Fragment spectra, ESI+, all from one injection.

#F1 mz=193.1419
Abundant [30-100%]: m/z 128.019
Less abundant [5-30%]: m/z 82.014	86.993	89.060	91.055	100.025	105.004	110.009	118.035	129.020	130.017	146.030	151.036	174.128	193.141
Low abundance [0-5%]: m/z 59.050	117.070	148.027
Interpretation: Best ion formula, uncertain: C12H18NO+. The selected precursor is its M+1 isotope peak. tR 4.7 min.

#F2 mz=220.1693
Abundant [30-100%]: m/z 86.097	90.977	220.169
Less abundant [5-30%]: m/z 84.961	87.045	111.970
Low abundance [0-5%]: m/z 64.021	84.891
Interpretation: Small ions: 86.097 C5H12N+. tR 4.9 min.

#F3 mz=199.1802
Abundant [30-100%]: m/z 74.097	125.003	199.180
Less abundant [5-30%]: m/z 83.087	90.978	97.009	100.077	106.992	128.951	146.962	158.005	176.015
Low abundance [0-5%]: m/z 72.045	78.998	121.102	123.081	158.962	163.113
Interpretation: Likely formula C11H22N2O ([M+H]+, ion C11H23N2O+). tR 5.1 min.

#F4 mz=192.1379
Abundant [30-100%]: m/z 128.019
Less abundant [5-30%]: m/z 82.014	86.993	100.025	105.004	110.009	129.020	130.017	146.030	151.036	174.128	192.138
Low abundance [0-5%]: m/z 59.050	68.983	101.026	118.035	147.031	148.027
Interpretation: Best ion formula, uncertain: C12H18NO+. A better scan would help confirm this. Much of the strong signal is not assigned to this ion. tR 5.4 min.

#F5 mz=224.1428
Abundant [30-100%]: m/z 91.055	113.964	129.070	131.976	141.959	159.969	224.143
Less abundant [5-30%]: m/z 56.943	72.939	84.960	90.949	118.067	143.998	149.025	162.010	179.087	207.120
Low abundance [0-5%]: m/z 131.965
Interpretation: Small ions: 118.067 C8H8N+, 91.055 C7H7+. tR 5.8 min.

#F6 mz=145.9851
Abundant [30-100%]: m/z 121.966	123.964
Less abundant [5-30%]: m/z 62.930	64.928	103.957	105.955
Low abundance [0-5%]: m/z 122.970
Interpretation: Likely inorganic or metal-containing ion. tR 5.9 min.

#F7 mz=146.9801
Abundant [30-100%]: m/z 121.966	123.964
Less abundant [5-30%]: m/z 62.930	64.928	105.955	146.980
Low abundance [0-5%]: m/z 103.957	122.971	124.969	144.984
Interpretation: Likely inorganic or metal-containing ion. tR 6.0 min.

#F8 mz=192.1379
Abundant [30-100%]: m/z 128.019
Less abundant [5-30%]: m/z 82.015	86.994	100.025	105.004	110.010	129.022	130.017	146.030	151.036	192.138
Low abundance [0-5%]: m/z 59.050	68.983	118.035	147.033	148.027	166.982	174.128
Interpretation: Best ion formula, uncertain: C12H18NO+. A better scan would help confirm this. Much of the strong signal is not assigned to this ion. tR 6.1 min.

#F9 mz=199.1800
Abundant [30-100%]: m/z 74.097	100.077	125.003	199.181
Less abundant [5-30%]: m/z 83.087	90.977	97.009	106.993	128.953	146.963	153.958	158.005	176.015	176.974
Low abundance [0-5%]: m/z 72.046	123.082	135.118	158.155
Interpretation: Likely formula C11H22N2O ([M+H]+, ion C11H23N2O+). tR 6.1 min.

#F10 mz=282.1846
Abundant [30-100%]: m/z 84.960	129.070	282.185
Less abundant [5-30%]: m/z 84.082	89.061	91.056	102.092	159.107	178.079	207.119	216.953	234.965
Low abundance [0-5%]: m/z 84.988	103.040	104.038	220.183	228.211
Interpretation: Small ions: 103.040 C4H7O3+, 91.056 C7H7+, 89.061 C4H9O2+, 84.082 C5H10N+. tR 6.2 min.

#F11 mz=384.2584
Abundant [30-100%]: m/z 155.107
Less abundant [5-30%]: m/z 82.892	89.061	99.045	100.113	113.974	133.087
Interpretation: Candidate ion formulas, none certain: C17H38NO8+ (score 0.50, explains 83%). Assuming C17H38NO8+: assigned ions: 155.107 C9H15O2+, 133.087 C6H13O3+, 99.045 C5H7O2+, 89.061 C4H9O2+. tR 6.8 min.

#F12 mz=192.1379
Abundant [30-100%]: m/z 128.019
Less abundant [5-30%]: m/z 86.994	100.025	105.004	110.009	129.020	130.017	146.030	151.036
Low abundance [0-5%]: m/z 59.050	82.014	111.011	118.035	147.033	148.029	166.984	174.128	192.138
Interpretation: Best ion formula, uncertain: C12H18NO+. A better scan would help confirm this. Much of the strong signal is not assigned to this ion. tR 6.9 min.

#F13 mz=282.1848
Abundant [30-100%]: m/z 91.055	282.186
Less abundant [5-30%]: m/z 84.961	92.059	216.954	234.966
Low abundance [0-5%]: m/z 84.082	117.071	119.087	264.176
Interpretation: Candidate ion formulas, none certain: C19H24NO+ (score 0.92, explains 51%). Top candidate: [M+H]+ of C19H23NO. Small ions: 91.055 C7H7+. tR 7.0 min.

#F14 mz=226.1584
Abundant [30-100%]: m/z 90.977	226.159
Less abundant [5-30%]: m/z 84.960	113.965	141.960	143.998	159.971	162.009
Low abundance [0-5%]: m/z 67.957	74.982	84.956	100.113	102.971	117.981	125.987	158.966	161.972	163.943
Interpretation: Best ion formula, uncertain: C14H21NNa+. Another ion of the same compound would help confirm this. Much of the strong signal is not assigned to this ion. tR 7.0 min.

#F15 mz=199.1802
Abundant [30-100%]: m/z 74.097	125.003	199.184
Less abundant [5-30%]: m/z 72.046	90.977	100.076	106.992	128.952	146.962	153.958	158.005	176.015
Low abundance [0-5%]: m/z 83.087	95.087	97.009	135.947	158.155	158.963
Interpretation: Likely formula C11H22N2O ([M+H]+, ion C11H23N2O+). tR 7.3 min.

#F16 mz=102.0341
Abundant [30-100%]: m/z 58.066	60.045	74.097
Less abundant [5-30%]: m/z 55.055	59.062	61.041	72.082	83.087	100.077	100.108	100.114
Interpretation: Unassigned. tR 7.5 min.

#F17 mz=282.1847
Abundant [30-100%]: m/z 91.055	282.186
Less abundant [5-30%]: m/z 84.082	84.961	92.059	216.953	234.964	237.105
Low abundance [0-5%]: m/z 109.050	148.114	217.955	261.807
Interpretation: Candidate ion formulas, none certain: C19H24NO+ (score 0.84, explains 41%). Top candidate: [M+H]+ of C19H23NO. Assuming C19H24NO+: peaks explained: 91.055 C7H7+, 84.082 C5H10N+. tR 7.5 min.

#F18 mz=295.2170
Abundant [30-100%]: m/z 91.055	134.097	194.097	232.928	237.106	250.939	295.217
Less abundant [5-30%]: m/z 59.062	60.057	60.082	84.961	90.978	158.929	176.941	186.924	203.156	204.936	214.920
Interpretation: Small ions: 91.055 C7H7+, 60.082 C3H10N+, 59.062 C2H7N2+. tR 7.6 min.

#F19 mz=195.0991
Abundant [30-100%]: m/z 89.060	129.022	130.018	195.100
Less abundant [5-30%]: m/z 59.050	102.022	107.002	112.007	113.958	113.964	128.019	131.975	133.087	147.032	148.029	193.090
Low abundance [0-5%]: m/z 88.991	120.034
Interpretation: Best ion formula, uncertain: C9H16NaO3+. Another ion of the same compound would help confirm this. tR 7.6 min.

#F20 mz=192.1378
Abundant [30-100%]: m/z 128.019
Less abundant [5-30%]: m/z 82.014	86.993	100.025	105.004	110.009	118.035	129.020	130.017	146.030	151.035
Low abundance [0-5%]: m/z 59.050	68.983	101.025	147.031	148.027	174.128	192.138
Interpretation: Best ion formula, uncertain: C12H18NO+. A better scan would help confirm this. Much of the strong signal is not assigned to this ion. tR 7.6 min.

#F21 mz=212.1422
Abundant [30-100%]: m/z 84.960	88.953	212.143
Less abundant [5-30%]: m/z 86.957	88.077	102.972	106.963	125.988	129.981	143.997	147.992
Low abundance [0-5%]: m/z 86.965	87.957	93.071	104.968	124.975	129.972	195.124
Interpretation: Best ion formula, uncertain: C13H19NNa+. Another ion of the same compound would help confirm this. Much of the strong signal is not assigned to this ion. tR 7.8 min.

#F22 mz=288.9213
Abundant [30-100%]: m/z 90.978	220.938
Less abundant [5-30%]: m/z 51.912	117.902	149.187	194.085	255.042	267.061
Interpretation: Likely inorganic or metal-containing ion. tR 7.8 min.

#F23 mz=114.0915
Abundant [30-100%]: m/z 71.030	74.097	114.092 [precursor]
Less abundant [5-30%]: m/z 69.046	70.066 [C4H8N+]	72.029	72.082 [C4H10N+]	80.036	96.082 [C6H10N+]
Low abundance [0-5%]: m/z 55.055	69.071 [C5H9+]	79.055 [C6H7+]	81.034	83.039	83.087	97.066	98.098	100.026
Interpretation: Likely formula C6H11NO ([M+H]+, ion C6H12NO+). tR 7.8 min.
Candidates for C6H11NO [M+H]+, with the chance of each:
- Caprolactam, OC1=NCCCCC1, p=0.39
- azepan-4-one, O=C1CCCNCC1, p=0.03
- 2-Acetylpyrrolidine, CC(=O)C1CCCN1, p=0.03
- something else, p=0.55

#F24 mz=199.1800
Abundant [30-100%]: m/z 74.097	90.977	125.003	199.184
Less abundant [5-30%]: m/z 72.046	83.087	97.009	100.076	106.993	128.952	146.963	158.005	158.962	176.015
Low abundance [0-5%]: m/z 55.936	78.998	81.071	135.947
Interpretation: Likely formula C11H22N2O ([M+H]+, ion C11H23N2O+). tR 7.9 min.

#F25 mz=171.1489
Abundant [30-100%]: m/z 72.045 [C3H6NO+]	89.071 [C3H9N2O+]	171.149 [precursor]
Less abundant [5-30%]: m/z 55.056 [C4H7+]	83.086 [C6H11+]	88.953	97.009	148.020	148.977
Low abundance [0-5%]: m/z 84.090	90.076	109.102	111.081	120.024	128.020	130.009	130.018	153.092
Interpretation: Likely formula C9H18N2O ([M+H]+, ion C9H19N2O+). tR 8.5 min.
Candidates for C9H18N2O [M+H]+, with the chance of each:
- 3-Cyclohexyl-1,1-dimethylurea, CN(C)C(=O)NC1CCCCC1, p=0.27
- something else, p=0.73

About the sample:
Study organism: Law enforcement seizures, Powder
Material: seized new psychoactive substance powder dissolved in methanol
Extract: methanol
Dataset: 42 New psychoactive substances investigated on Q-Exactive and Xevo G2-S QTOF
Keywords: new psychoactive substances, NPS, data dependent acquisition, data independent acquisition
